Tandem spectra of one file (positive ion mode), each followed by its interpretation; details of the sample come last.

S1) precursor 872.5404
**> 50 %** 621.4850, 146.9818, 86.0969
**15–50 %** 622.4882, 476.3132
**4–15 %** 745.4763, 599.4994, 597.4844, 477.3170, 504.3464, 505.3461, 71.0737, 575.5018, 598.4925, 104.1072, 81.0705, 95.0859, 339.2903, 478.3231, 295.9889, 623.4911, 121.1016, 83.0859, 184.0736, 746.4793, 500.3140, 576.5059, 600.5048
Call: Small ions: 121.1016 C9H13+, 104.1072 C5H14NO+, 95.0859 C7H11+, 86.0969 C5H12N+, 83.0859 C6H11+, 81.0705 C6H9+. No confident formula. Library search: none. It comes off at 65.6 min.

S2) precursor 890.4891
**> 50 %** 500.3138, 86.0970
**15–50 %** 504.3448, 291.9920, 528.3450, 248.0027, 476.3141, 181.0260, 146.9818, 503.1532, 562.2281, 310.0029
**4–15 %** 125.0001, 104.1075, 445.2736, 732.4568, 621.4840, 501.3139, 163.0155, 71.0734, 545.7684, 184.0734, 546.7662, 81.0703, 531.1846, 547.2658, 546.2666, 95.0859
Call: Small ions: 104.1075 C5H14NO+, 95.0859 C7H11+, 86.0970 C5H12N+, 81.0703 C6H9+. No confident formula. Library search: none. It comes off at 65.8 min.

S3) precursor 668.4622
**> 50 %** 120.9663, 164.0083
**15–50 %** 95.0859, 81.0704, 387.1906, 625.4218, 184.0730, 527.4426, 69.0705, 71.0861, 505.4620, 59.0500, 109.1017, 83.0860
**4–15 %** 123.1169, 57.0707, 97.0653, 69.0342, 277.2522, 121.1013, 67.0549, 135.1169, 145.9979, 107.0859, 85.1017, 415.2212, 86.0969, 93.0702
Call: The ion is C35H68NNaO7P+. Likely class: Glycerophospholipids. It comes off at 65.6 min.
Peak assignments: m/z 57.0707 C4H9+ | m/z 59.0500 C3H7O+ | m/z 67.0549 C5H7+ | m/z 69.0342 C4H5O+ | m/z 69.0705 C5H9+ | m/z 71.0861 C5H11+ | m/z 81.0704 C6H9+ | m/z 83.0860 C6H11+ | m/z 85.1017 C6H13+ | m/z 86.0969 C5H12N+ | m/z 93.0702 C7H9+ | m/z 95.0859 C7H11+ | m/z 97.0653 C6H9O+ | m/z 107.0859 C8H11+ | m/z 109.1017 C8H13+ | m/z 121.1013 C9H13+ | m/z 123.1169 C9H15+ | m/z 135.1169 C10H15+ | m/z 145.9979 C2H6NNaO3P+ | m/z 164.0083 C2H8NNaO4P+ | m/z 625.4218 C33H63NaO7P+ (loss of C2H5N)

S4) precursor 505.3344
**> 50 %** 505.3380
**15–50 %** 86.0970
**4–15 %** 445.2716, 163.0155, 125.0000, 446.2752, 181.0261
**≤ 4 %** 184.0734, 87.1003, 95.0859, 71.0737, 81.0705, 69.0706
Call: Small ions: 95.0859 C7H11+, 86.0970 C5H12N+. No confident formula. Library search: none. It comes off at 65.7 min.

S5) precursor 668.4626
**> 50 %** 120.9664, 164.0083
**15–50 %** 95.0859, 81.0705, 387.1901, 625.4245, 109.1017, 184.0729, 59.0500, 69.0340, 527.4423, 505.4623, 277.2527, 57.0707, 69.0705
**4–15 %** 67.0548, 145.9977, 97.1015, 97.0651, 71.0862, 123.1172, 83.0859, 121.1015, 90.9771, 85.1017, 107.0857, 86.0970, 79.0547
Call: The ion is C35H68NNaO7P+. Likely class: Glycerophospholipids. It comes off at 65.5 min.
Peak assignments: m/z 57.0707 C4H9+ | m/z 59.0500 C3H7O+ | m/z 67.0548 C5H7+ | m/z 69.0340 C4H5O+ | m/z 69.0705 C5H9+ | m/z 71.0862 C5H11+ | m/z 79.0547 C6H7+ | m/z 81.0705 C6H9+ | m/z 83.0859 C6H11+ | m/z 85.1017 C6H13+ | m/z 86.0970 C5H12N+ | m/z 95.0859 C7H11+ | m/z 97.0651 C6H9O+ | m/z 97.1015 C7H13+ | m/z 107.0857 C8H11+ | m/z 109.1017 C8H13+ | m/z 121.1015 C9H13+ | m/z 123.1172 C9H15+ | m/z 145.9977 C2H6NNaO3P+ | m/z 164.0083 C2H8NNaO4P+ | m/z 184.0729 C9H12O4+• | m/z 277.2527 C19H33O+ | m/z 505.4623 C33H61O3+

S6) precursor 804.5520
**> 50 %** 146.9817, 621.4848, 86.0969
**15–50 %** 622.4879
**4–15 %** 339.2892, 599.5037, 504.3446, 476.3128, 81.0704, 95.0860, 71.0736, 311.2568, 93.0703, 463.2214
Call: Tentatively the lipid PC 36:4 (C44H80NO8P, [M+Na]+). It comes off at 65.7 min.
Peak assignments: m/z 81.0704 C6H9+ | m/z 86.0969 C5H12N+ | m/z 93.0703 C7H9+ | m/z 95.0860 C7H11+ | m/z 146.9817 C2H5NaO4P+ | m/z 311.2568 C17H36NaO3+ | m/z 476.3128 C22H48NNaO6P+ | m/z 504.3446 C24H52NNaO6P+

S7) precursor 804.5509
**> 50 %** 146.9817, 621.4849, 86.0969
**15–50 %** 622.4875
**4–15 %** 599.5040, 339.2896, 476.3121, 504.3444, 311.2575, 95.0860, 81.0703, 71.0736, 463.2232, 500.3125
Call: Tentatively the lipid PC 36:4 (C44H80NO8P, [M+Na]+). It comes off at 65.6 min.
Peak assignments: m/z 81.0703 C6H9+ | m/z 86.0969 C5H12N+ | m/z 95.0860 C7H11+ | m/z 146.9817 C2H5NaO4P+ | m/z 311.2575 C17H36NaO3+ | m/z 339.2896 C21H39O3+ | m/z 463.2232 C23H37NaO6P+ | m/z 476.3121 C22H48NNaO6P+ | m/z 500.3125 C24H48NNaO6P+ | m/z 504.3444 C24H52NNaO6P+

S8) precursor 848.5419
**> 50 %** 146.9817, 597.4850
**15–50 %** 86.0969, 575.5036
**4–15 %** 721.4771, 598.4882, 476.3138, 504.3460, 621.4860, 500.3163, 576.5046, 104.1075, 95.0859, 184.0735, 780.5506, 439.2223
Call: Small ions: 104.1075 C5H14NO+, 86.0969 C5H12N+. No confident formula. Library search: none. It comes off at 65.6 min.

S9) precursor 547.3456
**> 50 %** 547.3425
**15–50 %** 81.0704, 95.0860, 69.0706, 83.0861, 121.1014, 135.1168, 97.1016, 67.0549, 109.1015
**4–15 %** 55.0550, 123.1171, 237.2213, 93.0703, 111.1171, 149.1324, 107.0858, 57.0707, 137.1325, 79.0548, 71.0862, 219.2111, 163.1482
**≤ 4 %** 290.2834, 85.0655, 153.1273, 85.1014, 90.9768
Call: Small ions: 163.1482 C12H19+, 137.1325 C10H17+, 135.1168 C10H15+, 123.1171 C9H15+, 121.1014 C9H13+, 111.1171 C8H15+, 109.1015 C8H13+, 107.0858 C8H11+, 97.1016 C7H13+, 95.0860 C7H11+, 93.0703 C7H9+, 85.1014 C6H13+, 85.0655 C5H9O+, 83.0861 C6H11+, 81.0704 C6H9+, 79.0548 C6H7+, 71.0862 C5H11+, 69.0706 C5H9+, 67.0549 C5H7+. No confident formula. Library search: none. It comes off at 65.7 min.

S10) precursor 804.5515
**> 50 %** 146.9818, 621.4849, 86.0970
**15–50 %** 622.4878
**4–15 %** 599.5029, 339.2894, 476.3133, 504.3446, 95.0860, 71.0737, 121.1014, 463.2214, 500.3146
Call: Tentatively the lipid PC 36:4 (C44H80NO8P, [M+Na]+). It comes off at 65.7 min.
Peak assignments: m/z 86.0970 C5H12N+ | m/z 95.0860 C7H11+ | m/z 121.1014 C9H13+ | m/z 146.9818 C2H5NaO4P+ | m/z 476.3133 C22H48NNaO6P+ | m/z 500.3146 C26H47NO6P+ | m/z 504.3446 C24H52NNaO6P+ | m/z 599.5029 C37H68NaO4+

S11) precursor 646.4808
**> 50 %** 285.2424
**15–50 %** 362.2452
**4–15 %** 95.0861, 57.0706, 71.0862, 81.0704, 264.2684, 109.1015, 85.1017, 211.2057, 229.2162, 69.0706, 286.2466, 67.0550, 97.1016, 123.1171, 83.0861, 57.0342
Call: Best ion formula, uncertain: C35H69NO7P+. It comes off at 65.7 min.
Peak assignments: m/z 57.0342 C3H5O+ | m/z 57.0706 C4H9+ | m/z 67.0550 C5H7+ | m/z 69.0706 C5H9+ | m/z 71.0862 C5H11+ | m/z 81.0704 C6H9+ | m/z 83.0861 C6H11+ | m/z 85.1017 C6H13+ | m/z 95.0861 C7H11+ | m/z 97.1016 C7H13+ | m/z 109.1015 C8H13+ | m/z 123.1171 C9H15+ | m/z 211.2057 C14H27O+ | m/z 229.2162 C14H29O2+ | m/z 264.2684 C18H34N+ | m/z 285.2424 C17H33O3+

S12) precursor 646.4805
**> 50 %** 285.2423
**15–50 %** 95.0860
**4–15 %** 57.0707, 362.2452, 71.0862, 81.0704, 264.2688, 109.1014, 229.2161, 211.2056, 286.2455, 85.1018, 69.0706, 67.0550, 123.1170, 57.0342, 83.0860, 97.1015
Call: Best ion formula, uncertain: C35H69NO7P+. It comes off at 65.6 min.

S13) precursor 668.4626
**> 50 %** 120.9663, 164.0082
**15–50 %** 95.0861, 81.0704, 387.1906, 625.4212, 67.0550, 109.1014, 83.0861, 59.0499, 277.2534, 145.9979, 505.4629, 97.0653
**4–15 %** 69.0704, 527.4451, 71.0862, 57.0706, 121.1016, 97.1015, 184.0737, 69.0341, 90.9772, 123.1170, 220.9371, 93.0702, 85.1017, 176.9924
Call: The ion is C35H68NNaO7P+. It comes off at 65.7 min.
Peak assignments: m/z 57.0706 C4H9+ | m/z 59.0499 C3H7O+ | m/z 67.0550 C5H7+ | m/z 69.0341 C4H5O+ | m/z 69.0704 C5H9+ | m/z 71.0862 C5H11+ | m/z 81.0704 C6H9+ | m/z 83.0861 C6H11+ | m/z 85.1017 C6H13+ | m/z 93.0702 C7H9+ | m/z 95.0861 C7H11+ | m/z 97.0653 C6H9O+ | m/z 97.1015 C7H13+ | m/z 109.1014 C8H13+ | m/z 121.1016 C9H13+ | m/z 123.1170 C9H15+ | m/z 145.9979 C2H6NNaO3P+ | m/z 164.0082 C2H8NNaO4P+ | m/z 176.9924 C3H7NaO5P+ | m/z 277.2534 C19H33O+ | m/z 505.4629 C33H61O3+ | m/z 527.4451 C33H60NaO3+ | m/z 625.4212 C33H63NaO7P+ (loss of C2H5N)

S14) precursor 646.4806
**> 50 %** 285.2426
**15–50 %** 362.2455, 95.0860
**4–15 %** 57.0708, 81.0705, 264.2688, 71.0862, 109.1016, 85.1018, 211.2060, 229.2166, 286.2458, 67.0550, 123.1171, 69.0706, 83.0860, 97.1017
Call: Tentatively the lipid PE O-30:2 (C35H68NO7P, [M+H]+). It comes off at 65.5 min.
Peak assignments: m/z 57.0708 C4H9+ | m/z 67.0550 C5H7+ | m/z 69.0706 C5H9+ | m/z 71.0862 C5H11+ | m/z 81.0705 C6H9+ | m/z 83.0860 C6H11+ | m/z 85.1018 C6H13+ | m/z 95.0860 C7H11+ | m/z 97.1017 C7H13+ | m/z 109.1016 C8H13+ | m/z 123.1171 C9H15+ | m/z 211.2060 C14H27O+ | m/z 229.2166 C14H29O2+ | m/z 264.2688 C18H34N+ | m/z 285.2426 C17H33O3+ | m/z 362.2455 C18H37NO4P+

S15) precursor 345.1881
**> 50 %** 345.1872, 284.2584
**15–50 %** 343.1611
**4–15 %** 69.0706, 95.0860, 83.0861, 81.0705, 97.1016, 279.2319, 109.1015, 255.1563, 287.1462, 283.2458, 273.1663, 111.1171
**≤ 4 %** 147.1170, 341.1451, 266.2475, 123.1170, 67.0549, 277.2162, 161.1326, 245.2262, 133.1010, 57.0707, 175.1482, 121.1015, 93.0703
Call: Small ions: 161.1326 C12H17+, 147.1170 C11H15+, 123.1170 C9H15+, 121.1015 C9H13+, 111.1171 C8H15+, 109.1015 C8H13+, 97.1016 C7H13+, 95.0860 C7H11+, 93.0703 C7H9+, 83.0861 C6H11+, 81.0705 C6H9+, 69.0706 C5H9+, 67.0549 C5H7+. No confident formula. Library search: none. It comes off at 65.7 min.

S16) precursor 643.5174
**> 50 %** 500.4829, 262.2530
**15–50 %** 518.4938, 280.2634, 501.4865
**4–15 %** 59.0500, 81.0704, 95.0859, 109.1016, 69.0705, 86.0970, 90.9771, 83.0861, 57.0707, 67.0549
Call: [M+H]+ of C36H71N2O5P; a weak lead is CCCCCCCCCC=CCCC=CC(O)C(COP(=O)(O)CCN)NC(=O)CCCCCCCCCCCCCCC or something close to it. It comes off at 65.7 min.
Peak assignments: m/z 57.0707 C4H9+ | m/z 59.0500 C3H7O+ | m/z 67.0549 C5H7+ | m/z 69.0705 C5H9+ | m/z 81.0704 C6H9+ | m/z 83.0861 C6H11+ | m/z 86.0970 C5H12N+ | m/z 95.0859 C7H11+ | m/z 109.1016 C8H13+ | m/z 262.2530 C18H32N+ | m/z 500.4829 C34H62NO+ | m/z 518.4938 C34H64NO2+
Ranked candidates for C36H71N2O5P [M+H]+: 28% CCCCCCCCCC=CCCC=CC(O)C(COP(=O)(O)CCN)NC(=O)CCCCCCCCCCCCCCC | 72% none of these

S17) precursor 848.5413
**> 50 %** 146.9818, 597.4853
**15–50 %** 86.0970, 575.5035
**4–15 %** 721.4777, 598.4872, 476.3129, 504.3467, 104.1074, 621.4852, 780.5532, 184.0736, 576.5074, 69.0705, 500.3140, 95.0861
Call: Small ions: 104.1074 C5H14NO+, 86.0970 C5H12N+. No confident formula. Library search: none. It comes off at 65.7 min.

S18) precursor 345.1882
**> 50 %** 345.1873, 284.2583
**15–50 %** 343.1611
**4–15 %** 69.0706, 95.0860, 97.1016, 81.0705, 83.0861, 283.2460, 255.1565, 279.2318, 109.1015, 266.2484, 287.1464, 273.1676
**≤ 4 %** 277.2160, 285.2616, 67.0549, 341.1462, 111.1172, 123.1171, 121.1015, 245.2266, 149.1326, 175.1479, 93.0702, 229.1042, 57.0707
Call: Small ions: 123.1171 C9H15+, 111.1172 C8H15+, 109.1015 C8H13+, 97.1016 C7H13+, 95.0860 C7H11+, 83.0861 C6H11+, 81.0705 C6H9+, 69.0706 C5H9+, 67.0549 C5H7+. No confident formula. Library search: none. It comes off at 65.5 min.

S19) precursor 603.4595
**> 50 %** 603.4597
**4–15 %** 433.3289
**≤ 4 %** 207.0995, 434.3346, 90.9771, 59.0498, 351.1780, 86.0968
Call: Best ion formula, uncertain: C35H64NaO6+. Another ion of the same compound would help confirm this. It comes off at 65.7 min.
Peak assignments: m/z 59.0498 C3H7O+ | m/z 207.0995 C10H16NaO3+ | m/z 351.1780 C17H28NaO6+ | m/z 433.3289 C25H46NaO4+ | m/z 603.4597 precursor

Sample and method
Organism: Bathymodiolus gladius
Instrument: Q Exactive
Preparation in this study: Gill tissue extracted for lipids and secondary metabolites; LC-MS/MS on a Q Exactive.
Material: gill tissue
Title: Bathymodiolus comp
Keywords: metabolomics
